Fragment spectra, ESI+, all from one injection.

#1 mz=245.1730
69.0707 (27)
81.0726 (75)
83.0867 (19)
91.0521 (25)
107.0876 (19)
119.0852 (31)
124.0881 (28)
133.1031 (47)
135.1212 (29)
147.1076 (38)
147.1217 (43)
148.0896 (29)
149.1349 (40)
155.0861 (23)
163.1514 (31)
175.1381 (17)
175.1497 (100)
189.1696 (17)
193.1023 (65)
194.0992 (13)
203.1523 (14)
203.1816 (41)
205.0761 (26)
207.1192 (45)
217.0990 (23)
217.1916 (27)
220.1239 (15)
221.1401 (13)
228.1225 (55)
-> Formula: undetermined. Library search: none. It comes off at 6.7 min.

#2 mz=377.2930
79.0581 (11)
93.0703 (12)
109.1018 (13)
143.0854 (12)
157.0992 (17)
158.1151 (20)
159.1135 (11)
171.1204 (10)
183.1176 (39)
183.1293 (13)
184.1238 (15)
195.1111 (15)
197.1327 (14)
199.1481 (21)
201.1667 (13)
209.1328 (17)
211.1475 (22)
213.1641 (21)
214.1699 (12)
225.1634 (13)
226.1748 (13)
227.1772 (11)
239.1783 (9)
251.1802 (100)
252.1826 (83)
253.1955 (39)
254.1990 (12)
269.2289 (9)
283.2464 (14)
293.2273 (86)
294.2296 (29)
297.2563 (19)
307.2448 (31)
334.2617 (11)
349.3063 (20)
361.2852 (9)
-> Small ions: 159.1135 C7H15N2O2+, 143.0854 C11H11+, 109.1018 C8H13+, 93.0703 C7H9+. Formula: undetermined. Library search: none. It comes off at 6.8 min.

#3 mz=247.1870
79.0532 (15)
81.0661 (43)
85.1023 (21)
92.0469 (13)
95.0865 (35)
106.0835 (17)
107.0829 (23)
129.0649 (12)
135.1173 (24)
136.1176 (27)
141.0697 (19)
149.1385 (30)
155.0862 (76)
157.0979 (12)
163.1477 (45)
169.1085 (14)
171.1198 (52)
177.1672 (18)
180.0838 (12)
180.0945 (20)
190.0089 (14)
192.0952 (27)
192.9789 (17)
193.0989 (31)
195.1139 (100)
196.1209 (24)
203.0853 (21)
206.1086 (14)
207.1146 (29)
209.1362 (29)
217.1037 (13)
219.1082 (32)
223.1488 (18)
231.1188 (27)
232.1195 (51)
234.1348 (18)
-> Formula: undetermined. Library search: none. It comes off at 7.0 min.

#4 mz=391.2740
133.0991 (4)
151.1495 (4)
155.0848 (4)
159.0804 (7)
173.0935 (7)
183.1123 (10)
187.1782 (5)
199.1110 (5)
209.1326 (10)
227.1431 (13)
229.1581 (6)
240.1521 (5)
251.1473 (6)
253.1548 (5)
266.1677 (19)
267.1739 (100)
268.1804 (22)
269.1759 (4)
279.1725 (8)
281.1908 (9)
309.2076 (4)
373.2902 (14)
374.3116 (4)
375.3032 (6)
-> Ranked ion formulas (unconfirmed): C26H35N2O+ 0.16. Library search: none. It comes off at 6.9 min.

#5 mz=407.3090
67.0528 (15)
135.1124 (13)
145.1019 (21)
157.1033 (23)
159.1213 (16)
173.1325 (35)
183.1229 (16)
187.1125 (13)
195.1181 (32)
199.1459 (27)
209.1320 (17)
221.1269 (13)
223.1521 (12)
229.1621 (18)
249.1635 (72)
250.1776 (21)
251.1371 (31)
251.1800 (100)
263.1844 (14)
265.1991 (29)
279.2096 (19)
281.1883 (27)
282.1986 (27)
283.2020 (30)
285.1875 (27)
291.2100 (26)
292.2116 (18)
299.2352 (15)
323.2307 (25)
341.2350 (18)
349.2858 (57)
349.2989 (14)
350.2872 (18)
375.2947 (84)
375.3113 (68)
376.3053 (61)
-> Small ions: 173.1325 C13H17+, 145.1019 C11H13+, 135.1124 C5H15N2O2+. Formula: undetermined. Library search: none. It comes off at 6.9 min.

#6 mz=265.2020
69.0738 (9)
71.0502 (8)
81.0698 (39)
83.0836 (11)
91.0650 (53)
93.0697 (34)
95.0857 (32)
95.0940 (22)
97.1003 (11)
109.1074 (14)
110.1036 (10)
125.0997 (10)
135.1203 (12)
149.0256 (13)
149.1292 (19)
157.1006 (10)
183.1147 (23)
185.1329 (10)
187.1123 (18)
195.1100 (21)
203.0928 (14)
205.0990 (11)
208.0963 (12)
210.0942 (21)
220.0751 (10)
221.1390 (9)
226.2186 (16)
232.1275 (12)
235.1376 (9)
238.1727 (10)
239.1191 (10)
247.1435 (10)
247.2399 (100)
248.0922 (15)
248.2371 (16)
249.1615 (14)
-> Formula: undetermined. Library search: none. It comes off at 7.0 min.

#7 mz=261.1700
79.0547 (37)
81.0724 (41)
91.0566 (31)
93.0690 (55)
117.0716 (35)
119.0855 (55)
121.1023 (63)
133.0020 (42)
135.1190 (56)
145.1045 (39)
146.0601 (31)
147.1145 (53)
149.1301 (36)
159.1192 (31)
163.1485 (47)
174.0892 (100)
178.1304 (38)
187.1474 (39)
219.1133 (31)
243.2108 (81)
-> Best ion formula, uncertain: C13H25O5+. The call may need more than this one scan. It comes off at 6.4 min.

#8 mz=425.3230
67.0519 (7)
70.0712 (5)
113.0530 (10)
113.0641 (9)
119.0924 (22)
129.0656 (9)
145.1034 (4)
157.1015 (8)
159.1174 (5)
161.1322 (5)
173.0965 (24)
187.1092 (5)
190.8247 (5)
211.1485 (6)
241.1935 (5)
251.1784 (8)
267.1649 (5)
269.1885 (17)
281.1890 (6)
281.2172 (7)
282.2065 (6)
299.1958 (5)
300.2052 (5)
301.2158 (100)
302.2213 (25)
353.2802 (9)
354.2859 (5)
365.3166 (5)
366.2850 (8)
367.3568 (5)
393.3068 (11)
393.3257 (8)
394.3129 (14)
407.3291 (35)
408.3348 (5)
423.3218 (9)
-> Small ions: 157.1015 C12H13+, 129.0656 C5H9N2O2+. Formula: undetermined. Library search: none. It comes off at 6.8 min.

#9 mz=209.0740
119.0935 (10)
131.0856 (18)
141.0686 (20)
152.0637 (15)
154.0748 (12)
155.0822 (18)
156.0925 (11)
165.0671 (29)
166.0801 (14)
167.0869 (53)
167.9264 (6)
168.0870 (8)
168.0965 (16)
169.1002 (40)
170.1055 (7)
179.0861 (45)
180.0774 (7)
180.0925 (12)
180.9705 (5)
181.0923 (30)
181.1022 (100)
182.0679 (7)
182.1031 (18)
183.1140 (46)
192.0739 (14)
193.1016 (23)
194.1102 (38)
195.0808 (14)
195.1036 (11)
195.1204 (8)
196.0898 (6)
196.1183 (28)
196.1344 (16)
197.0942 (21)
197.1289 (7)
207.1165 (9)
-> Small ions: 131.0856 C10H11+. Formula: undetermined. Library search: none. It comes off at 6.5 min.

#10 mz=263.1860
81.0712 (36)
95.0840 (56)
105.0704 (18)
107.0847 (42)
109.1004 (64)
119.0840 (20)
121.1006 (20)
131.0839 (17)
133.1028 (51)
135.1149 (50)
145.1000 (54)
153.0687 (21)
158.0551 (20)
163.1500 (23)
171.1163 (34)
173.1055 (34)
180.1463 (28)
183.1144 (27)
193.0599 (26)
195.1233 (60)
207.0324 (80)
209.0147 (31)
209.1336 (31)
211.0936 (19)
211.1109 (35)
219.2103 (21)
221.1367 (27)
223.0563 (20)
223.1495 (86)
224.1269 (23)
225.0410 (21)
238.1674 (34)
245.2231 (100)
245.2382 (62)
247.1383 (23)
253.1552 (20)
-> Best ion formula, uncertain: C13H27O5+. A better scan would help confirm this. It comes off at 6.7 min.

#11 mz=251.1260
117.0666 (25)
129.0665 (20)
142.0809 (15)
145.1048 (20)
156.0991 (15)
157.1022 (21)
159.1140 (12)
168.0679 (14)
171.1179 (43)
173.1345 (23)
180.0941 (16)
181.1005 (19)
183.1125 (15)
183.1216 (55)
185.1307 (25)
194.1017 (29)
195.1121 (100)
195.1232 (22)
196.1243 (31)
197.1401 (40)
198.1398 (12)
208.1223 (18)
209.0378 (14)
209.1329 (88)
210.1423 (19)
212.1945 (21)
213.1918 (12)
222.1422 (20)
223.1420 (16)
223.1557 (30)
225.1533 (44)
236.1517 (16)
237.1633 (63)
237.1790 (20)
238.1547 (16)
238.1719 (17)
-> Small ions: 129.0665 C5H9N2O2+. Formula: undetermined. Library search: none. It comes off at 7.0 min.

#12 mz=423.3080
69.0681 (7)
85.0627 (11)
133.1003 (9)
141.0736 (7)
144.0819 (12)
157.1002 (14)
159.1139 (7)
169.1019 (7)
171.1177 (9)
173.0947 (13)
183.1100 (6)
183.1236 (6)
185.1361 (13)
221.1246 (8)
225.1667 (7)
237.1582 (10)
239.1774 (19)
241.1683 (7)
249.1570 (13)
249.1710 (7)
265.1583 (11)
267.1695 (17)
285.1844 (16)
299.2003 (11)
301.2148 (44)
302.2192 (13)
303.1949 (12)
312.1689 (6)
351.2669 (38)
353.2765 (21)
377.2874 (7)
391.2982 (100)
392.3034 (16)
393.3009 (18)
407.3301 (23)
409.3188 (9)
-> Small ions: 171.1177 C13H15+, 169.1019 C13H13+. Formula: undetermined. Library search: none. It comes off at 7.0 min.

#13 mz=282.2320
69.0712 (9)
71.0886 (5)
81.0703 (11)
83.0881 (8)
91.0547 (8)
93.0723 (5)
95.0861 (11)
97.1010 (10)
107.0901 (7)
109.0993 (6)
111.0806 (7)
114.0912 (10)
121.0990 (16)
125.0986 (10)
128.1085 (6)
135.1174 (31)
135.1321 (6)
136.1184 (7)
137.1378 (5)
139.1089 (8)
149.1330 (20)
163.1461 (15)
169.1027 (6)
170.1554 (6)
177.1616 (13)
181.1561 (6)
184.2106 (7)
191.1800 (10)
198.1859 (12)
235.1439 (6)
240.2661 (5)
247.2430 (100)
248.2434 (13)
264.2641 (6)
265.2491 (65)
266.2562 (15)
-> Small ions: 81.0703 C6H9+. Formula: undetermined. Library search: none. It comes off at 7.0 min.

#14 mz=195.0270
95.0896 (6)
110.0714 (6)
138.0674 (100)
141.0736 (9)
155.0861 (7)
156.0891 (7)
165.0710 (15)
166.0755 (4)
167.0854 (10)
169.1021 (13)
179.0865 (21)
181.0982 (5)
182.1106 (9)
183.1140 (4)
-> Formula: undetermined. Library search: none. It comes off at 6.6 min.

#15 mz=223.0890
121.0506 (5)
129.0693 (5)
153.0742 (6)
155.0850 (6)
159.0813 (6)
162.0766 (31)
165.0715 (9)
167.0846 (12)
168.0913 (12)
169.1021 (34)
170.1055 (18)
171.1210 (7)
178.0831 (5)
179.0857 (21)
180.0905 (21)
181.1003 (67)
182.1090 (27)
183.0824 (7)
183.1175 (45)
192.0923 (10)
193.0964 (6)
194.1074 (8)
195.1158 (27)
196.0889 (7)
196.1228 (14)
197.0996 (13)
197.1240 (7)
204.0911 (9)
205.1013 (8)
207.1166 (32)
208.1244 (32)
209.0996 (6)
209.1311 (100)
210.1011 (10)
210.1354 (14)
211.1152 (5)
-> Small ions: 162.0766 C6H12NO4+. Formula: undetermined. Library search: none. It comes off at 6.5 min.

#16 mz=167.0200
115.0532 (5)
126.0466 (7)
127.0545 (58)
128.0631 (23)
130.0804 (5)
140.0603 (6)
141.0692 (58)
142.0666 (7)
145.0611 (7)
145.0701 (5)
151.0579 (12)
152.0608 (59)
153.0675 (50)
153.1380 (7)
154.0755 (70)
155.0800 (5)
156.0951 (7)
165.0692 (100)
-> Formula: undetermined. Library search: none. It comes off at 6.5 min.

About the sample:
Species: Lecanicillium psalliotae
Acquired on: Xevo TQ MS
Strain: H35
Medium: coffee
Dataset: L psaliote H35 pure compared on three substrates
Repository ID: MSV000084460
